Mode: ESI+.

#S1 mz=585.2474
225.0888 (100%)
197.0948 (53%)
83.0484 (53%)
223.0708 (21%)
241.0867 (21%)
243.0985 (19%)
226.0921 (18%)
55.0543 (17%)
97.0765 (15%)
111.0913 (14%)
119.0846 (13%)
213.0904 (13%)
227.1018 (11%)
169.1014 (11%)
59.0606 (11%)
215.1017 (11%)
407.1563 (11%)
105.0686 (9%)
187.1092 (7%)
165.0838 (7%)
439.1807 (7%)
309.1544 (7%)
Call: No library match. Formula: undetermined. By mass alone: 169.1014 C13H13+, 119.0846 C9H11+, 111.0913 C6H11N2+, 97.0765 C5H9N2+, 59.0606 C2H7N2+, 55.0543 C4H7+. It comes off at 1553 s.

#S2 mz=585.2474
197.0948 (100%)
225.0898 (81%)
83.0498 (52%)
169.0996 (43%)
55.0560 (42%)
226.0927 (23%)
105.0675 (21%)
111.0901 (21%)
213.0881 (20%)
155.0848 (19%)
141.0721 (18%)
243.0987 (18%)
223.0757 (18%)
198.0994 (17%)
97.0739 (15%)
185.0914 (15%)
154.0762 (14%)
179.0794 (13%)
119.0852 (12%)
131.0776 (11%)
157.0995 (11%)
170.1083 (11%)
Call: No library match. Formula: undetermined. By mass alone: 155.0848 C12H11+, 119.0852 C9H11+, 83.0498 C5H7O+. It comes off at 1553 s.

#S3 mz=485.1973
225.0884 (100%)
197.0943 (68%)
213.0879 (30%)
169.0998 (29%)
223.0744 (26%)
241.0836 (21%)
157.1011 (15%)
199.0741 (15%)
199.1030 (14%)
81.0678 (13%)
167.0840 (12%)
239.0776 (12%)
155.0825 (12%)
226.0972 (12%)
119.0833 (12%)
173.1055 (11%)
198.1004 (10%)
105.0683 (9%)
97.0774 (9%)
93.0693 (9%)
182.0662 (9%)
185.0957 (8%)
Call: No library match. Formula: undetermined. By mass alone: 157.1011 C12H13+, 93.0693 C7H9+. It comes off at 1554 s.

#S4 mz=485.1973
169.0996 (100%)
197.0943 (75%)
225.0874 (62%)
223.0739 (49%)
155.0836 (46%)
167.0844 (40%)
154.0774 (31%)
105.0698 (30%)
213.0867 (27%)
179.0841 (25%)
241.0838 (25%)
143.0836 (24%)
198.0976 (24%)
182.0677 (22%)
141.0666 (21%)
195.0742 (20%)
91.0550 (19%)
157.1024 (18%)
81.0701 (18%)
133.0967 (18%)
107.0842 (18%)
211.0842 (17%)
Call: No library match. Formula: undetermined. By mass alone: 105.0698 C8H9+, 91.0550 C7H7+, 81.0701 C6H9+. It comes off at 1554 s.

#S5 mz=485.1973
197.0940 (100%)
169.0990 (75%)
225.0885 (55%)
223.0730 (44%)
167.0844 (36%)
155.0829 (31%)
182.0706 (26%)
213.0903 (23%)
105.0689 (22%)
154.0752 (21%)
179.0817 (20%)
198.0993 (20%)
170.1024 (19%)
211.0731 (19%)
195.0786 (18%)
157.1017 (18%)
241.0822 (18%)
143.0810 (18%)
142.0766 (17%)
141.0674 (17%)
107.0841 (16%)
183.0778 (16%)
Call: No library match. Formula: undetermined. By mass alone: 105.0689 C8H9+. It comes off at 1556 s.

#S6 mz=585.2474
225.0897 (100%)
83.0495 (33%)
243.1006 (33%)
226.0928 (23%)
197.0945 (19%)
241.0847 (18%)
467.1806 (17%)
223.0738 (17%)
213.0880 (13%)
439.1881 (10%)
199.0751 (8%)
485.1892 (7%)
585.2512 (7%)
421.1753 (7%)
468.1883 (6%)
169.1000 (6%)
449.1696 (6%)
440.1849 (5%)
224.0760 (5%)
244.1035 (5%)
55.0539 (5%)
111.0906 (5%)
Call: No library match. Formula: undetermined. By mass alone: 169.1000 C13H13+, 83.0495 C5H7O+, 55.0539 C4H7+. It comes off at 1556 s.

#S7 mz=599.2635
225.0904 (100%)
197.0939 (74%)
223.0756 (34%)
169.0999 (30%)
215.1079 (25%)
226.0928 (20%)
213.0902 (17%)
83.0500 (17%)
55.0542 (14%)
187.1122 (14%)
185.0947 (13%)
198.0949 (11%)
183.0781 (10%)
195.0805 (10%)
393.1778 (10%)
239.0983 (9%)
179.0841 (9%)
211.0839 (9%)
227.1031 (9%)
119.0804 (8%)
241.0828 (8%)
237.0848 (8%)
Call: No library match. Formula: undetermined. By mass alone: 119.0804 C4H11N2O2+, 55.0542 C4H7+. It comes off at 1558 s.

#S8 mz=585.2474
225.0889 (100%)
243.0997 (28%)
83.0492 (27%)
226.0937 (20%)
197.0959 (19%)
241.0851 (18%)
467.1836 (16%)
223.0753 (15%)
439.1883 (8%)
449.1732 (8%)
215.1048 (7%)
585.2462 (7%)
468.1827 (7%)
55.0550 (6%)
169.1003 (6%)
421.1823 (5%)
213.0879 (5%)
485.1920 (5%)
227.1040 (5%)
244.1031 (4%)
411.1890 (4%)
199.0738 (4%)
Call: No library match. Formula: undetermined. By mass alone: 169.1003 C13H13+, 55.0550 C4H7+. It comes off at 1559 s.

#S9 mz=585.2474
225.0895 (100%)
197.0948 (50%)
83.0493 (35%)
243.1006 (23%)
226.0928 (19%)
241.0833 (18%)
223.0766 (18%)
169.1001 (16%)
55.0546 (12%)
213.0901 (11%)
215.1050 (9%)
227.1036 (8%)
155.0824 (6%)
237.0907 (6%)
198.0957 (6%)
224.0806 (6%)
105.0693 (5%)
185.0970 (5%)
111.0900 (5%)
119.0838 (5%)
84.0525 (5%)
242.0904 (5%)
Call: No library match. Formula: undetermined. By mass alone: 169.1001 C13H13+, 105.0693 C8H9+, 55.0546 C4H7+. It comes off at 1559 s.

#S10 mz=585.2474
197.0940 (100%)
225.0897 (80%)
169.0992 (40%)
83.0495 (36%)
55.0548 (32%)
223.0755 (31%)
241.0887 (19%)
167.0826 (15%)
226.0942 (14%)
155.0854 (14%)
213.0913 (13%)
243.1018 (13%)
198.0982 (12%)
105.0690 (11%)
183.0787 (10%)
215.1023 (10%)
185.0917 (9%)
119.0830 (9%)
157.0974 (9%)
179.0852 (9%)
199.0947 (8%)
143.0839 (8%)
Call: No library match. Formula: undetermined. By mass alone: 155.0854 C12H11+, 105.0690 C8H9+, 83.0495 C5H7O+, 55.0548 C4H7+. It comes off at 1559 s.

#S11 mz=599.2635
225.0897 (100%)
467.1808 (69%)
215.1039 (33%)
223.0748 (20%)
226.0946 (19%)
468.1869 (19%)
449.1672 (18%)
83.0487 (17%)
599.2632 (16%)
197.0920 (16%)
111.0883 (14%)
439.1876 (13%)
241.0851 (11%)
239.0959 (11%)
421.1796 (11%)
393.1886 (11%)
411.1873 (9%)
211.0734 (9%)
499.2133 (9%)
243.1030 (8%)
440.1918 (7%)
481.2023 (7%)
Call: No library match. Formula: undetermined. It comes off at 1560 s.

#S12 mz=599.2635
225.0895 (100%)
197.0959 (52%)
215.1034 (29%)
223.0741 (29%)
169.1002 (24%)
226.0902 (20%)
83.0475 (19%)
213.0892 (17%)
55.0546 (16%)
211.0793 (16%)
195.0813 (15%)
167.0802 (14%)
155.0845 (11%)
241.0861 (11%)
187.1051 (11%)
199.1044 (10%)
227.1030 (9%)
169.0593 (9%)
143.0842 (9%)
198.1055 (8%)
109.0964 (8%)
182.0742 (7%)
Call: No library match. Formula: undetermined. By mass alone: 169.1002 C13H13+, 155.0845 C12H11+, 55.0546 C4H7+. It comes off at 1560 s.

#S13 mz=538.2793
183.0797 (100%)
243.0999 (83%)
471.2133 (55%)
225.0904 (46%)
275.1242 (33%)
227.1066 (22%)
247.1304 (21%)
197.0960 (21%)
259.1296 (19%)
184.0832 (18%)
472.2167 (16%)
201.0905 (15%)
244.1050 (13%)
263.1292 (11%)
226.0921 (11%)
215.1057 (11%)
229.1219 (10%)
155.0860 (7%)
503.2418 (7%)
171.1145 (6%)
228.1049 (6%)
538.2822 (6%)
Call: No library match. Formula: undetermined. By mass alone: 155.0860 C12H11+. It comes off at 1561 s.

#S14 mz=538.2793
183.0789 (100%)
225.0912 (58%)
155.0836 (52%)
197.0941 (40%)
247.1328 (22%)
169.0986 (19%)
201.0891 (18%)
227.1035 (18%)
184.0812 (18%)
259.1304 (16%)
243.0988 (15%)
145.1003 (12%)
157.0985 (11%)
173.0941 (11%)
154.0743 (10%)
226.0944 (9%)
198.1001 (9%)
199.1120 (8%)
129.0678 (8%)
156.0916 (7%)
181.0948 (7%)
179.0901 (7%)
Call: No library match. Formula candidates: C26H45NNaO7S+, score 0.10. By mass alone: 145.1003 C11H13+. It comes off at 1561 s.

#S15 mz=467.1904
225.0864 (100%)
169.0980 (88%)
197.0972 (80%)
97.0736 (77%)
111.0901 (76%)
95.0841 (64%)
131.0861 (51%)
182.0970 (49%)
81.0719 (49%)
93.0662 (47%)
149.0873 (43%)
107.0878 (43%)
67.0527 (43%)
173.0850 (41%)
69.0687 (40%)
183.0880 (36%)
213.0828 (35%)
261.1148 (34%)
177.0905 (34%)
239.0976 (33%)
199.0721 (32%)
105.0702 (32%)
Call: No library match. Formula: undetermined. By mass alone: 131.0861 C10H11+, 105.0702 C8H9+, 69.0687 C5H9+. It comes off at 1562 s.

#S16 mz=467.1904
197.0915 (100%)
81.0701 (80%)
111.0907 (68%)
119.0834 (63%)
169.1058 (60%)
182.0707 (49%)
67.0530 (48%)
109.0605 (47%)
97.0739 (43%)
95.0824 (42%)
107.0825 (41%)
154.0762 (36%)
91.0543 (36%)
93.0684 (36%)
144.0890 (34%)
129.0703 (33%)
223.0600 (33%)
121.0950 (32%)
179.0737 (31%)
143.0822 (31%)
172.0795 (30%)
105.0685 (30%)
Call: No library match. Formula: undetermined. By mass alone: 129.0703 C10H9+, 111.0907 C6H11N2+, 91.0543 C7H7+, 81.0701 C6H9+. It comes off at 1562 s.

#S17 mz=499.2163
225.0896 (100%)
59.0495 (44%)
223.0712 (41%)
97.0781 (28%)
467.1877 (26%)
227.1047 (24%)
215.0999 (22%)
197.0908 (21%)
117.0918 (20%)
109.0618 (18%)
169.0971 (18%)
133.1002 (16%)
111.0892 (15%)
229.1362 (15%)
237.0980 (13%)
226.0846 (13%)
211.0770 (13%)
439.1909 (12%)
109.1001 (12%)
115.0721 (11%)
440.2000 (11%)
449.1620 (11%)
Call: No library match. Formula: undetermined. Mass differences fit CH4O to 467.1877. By mass alone: 133.1002 C10H13+, 59.0495 C3H7O+. It comes off at 1563 s.

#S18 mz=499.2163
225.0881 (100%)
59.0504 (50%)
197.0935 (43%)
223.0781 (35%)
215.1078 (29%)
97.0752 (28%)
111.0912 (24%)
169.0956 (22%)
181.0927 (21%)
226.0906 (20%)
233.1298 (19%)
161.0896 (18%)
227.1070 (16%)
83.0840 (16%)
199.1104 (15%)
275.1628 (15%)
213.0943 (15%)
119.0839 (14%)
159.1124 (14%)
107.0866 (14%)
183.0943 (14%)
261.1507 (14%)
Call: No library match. Formula: undetermined. By mass alone: 111.0912 C6H11N2+, 97.0752 C5H9N2+, 83.0840 C6H11+. It comes off at 1563 s.

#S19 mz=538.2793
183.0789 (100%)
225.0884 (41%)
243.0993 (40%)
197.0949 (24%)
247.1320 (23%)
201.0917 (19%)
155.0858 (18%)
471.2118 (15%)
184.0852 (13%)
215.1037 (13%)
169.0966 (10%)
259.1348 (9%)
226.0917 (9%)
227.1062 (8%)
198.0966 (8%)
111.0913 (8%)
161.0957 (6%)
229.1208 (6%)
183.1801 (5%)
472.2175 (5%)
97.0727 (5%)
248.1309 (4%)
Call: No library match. Formula: undetermined. By mass alone: 155.0858 C12H11+, 111.0913 C6H11N2+. It comes off at 1565 s.

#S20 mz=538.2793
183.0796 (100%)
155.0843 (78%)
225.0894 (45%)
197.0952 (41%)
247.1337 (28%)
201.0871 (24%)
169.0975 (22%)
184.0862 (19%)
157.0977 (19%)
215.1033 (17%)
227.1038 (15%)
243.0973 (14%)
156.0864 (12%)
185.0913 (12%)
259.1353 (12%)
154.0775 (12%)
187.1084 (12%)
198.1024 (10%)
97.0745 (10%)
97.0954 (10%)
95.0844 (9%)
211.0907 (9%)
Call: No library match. Formula: undetermined. By mass alone: 155.0843 C12H11+. It comes off at 1565 s.

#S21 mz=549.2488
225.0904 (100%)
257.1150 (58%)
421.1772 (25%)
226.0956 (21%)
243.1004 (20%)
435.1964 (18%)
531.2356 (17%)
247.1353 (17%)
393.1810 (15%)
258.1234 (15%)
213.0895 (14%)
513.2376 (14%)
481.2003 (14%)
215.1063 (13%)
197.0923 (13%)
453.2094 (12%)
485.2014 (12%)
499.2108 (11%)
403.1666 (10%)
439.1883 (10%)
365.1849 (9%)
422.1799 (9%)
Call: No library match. Formula candidates: C31H38N2O5P+, score 0.09. Mass differences fit H2O to 531.2356. It comes off at 1568 s.

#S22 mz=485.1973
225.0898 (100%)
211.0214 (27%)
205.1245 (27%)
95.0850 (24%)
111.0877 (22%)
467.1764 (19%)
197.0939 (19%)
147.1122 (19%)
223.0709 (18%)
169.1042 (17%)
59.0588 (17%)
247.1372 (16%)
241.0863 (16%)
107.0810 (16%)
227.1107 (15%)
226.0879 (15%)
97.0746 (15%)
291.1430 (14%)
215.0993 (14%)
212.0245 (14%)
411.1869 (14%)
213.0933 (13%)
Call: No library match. Formula: undetermined. By mass alone: 95.0850 C7H11+. It comes off at 1569 s.

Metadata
Organism: Sarcandra hainanensis
Acquired on: 6520B Q-TOF LC/MS
Preparation in this study: Plant extract analysed by UPLC-MS/MS on an Agilent 6520B Q-TOF in positive mode, with separate acquisitions for precursor ranges 200-400, 400-600 and 600-1000.
Run details: material: plant extract
Dataset: UPLC-MS/MS data of Sarcandra hainanensis extract
Accession: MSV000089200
